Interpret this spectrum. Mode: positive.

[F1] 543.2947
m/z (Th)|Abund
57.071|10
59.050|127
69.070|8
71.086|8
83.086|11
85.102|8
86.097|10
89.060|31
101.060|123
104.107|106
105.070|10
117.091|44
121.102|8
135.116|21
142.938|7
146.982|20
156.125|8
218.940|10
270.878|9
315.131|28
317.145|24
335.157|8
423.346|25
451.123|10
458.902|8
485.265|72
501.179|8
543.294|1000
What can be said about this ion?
By mass alone: 121.102 C9H13+, 117.091 C6H13O2+, 105.070 C8H9+, 104.107 C5H14NO+, 101.060 C5H9O2+, 89.060 C4H9O2+, 86.097 C5H12N+, 85.102 C6H13+, 83.086 C6H11+, 71.086 C5H11+, 69.070 C5H9+, 59.050 C3H7O+, 57.071 C4H9+. Commonly read as 104.107 (choline), 89.060 (polyethylene glycol unit), though other structures fit. Elutes at 1676 s.

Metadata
Organism: Bathymodiolus puteoserpentis
Mass spectrometer: Q Exactive
Preparation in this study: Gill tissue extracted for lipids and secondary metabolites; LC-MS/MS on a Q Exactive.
This injection: material: gill tissue
Project: Bathymodiolus comp
